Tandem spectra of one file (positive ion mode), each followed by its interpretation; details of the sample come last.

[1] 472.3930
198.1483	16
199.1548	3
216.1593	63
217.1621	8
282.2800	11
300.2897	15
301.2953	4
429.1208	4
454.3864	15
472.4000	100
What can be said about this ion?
Formula candidates: C27H55NO3P+ (score 0.40, explains 39%). Eluted at 323 s.

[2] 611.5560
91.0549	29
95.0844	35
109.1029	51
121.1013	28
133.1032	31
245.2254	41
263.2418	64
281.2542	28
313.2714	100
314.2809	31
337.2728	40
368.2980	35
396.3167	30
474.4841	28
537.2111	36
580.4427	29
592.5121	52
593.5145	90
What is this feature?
Small ions: 121.1013 C9H13+, 91.0549 C7H7+. Commonly read as 91.0549 (benzyl or tropylium), though other structures fit. Eluted at 351 s.

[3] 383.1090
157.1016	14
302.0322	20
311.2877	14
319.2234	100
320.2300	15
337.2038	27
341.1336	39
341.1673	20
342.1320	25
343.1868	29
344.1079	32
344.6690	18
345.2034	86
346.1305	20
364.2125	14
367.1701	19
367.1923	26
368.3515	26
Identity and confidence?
Small ions: 157.1016 C12H13+. Eluted at 306 s.

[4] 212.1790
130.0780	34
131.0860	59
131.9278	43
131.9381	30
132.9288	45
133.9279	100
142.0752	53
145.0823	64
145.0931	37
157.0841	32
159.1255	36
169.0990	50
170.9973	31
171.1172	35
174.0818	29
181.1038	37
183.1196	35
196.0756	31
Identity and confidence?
Unknown. Eluted at 317 s.

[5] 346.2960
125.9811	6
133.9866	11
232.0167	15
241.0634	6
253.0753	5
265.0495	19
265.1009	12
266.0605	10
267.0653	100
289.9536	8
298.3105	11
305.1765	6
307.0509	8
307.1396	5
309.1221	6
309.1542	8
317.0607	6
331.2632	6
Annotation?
Ion formula probably C19H40NO4+. A better scan would help confirm this. Much of the strong signal is not assigned to this ion. Eluted at 325 s.

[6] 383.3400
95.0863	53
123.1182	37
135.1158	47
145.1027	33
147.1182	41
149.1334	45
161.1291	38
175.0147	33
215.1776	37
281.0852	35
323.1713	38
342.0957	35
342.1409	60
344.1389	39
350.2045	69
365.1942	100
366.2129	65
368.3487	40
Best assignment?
Small ions: 161.1291 C7H17N2O2+, 149.1334 C11H17+, 95.0863 C7H11+. Eluted at 321 s.

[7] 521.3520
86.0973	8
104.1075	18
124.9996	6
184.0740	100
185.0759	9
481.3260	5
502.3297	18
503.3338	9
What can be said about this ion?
Small ions: 104.1075 C5H14NO+, 86.0973 C5H12N+. Commonly read as 104.1075 (choline), though other structures fit. Eluted at 346 s.

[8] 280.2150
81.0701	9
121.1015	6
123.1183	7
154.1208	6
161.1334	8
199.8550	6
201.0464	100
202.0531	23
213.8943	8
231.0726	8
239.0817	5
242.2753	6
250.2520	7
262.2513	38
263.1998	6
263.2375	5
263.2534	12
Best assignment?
Unassigned. Eluted at 291 s.

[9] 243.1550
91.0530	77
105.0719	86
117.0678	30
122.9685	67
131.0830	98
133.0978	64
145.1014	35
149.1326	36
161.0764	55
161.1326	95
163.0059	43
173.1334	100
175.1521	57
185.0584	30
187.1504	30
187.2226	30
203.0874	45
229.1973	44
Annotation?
No confident match or formula. Eluted at 337 s.

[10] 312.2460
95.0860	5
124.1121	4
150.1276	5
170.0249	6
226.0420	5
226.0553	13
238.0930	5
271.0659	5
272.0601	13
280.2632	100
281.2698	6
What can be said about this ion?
Small ions: 150.1276 C10H16N+, 95.0860 C7H11+. Eluted at 352 s.

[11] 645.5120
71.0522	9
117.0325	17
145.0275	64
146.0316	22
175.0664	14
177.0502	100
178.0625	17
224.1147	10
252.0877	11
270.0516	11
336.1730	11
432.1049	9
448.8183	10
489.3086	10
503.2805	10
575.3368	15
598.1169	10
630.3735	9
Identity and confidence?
Ion formula probably C40H69O6+. A better scan would help confirm this. Eluted at 316 s.

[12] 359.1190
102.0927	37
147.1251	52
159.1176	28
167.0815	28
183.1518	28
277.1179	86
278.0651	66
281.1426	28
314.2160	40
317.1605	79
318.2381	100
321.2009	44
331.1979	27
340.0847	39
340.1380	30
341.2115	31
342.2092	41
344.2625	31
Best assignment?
Small ions: 159.1176 C12H15+, 147.1251 C5H15N4O+. Eluted at 333 s.

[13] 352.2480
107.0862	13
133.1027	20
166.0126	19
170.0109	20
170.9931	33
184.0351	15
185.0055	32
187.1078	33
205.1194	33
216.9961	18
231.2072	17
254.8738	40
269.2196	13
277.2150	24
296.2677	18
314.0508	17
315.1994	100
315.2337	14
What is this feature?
Neutral losses: C2H5NO2 to 277.2150. Small ions: 107.0862 C8H11+. Eluted at 350 s.

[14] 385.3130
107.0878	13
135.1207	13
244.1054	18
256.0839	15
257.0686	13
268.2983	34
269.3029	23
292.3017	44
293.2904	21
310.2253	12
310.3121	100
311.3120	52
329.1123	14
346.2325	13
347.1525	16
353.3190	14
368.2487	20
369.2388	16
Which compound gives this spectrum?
Neutral losses: C2H2O3 to 311.3120. Eluted at 335 s.

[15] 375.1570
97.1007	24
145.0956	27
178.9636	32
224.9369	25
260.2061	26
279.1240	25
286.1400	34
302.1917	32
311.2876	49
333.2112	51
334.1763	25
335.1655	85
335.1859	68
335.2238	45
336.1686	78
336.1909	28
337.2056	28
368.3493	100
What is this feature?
Small ions: 97.1007 C7H13+. Eluted at 345 s.

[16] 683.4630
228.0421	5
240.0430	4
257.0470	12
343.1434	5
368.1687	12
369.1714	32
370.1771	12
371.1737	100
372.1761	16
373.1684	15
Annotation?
Formula candidates: C33H68N2O10P+ (score 0.13, explains 97%). Eluted at 327 s.

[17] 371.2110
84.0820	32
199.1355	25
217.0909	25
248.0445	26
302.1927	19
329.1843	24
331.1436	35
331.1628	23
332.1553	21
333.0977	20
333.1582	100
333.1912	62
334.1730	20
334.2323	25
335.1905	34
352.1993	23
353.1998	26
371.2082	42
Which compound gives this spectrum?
Neutral losses: H2O to 353.1998, 2 H2O to 335.1905. Eluted at 307 s.

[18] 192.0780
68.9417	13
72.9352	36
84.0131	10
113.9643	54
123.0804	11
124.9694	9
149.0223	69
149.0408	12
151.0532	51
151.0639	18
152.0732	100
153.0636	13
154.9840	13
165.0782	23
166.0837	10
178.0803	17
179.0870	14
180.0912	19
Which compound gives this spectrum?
Ion formula probably C9H10N3O2+. A better scan would help confirm this. Eluted at 294 s.

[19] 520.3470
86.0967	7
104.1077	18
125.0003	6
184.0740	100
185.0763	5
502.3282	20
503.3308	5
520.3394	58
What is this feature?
Small ions: 104.1077 C5H14NO+, 86.0967 C5H12N+. Commonly read as 104.1077 (choline), though other structures fit. Eluted at 344 s.

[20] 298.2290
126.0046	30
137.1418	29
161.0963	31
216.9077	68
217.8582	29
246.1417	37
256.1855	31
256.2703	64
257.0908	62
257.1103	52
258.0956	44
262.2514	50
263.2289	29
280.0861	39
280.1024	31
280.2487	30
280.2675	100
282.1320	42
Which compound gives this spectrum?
Neutral losses: HCl to 262.2514. Eluted at 293 s.

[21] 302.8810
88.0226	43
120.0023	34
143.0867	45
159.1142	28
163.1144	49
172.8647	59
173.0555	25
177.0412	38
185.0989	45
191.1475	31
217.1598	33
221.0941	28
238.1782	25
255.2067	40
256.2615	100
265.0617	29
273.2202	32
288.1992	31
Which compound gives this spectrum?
No annotation. Eluted at 293 s.

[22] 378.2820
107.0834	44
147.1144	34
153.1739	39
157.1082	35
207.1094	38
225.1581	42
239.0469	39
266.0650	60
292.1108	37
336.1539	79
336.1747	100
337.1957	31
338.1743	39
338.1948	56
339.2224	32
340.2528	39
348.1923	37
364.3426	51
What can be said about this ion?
Small ions: 157.1082 C6H13N4O+. Eluted at 341 s.

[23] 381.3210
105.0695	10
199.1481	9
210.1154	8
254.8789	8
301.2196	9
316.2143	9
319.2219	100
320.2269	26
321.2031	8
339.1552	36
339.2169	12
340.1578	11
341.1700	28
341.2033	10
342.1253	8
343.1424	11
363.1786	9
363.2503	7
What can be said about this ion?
Small ions: 105.0695 C8H9+. Eluted at 309 s.

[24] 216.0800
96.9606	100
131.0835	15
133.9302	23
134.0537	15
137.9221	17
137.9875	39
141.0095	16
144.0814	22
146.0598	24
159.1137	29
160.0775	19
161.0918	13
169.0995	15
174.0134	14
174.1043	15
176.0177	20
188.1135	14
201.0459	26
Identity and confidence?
No annotation. Eluted at 307 s.

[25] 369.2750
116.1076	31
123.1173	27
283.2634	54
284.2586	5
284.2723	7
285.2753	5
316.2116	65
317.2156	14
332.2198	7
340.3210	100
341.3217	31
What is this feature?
Small ions: 123.1173 C9H15+, 116.1076 C6H14NO+. Eluted at 323 s.

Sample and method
Organism: Lecanicillium psalliotae
Acquired on: Xevo TQ MS
Strain: H35
Medium: brown rice
Dataset: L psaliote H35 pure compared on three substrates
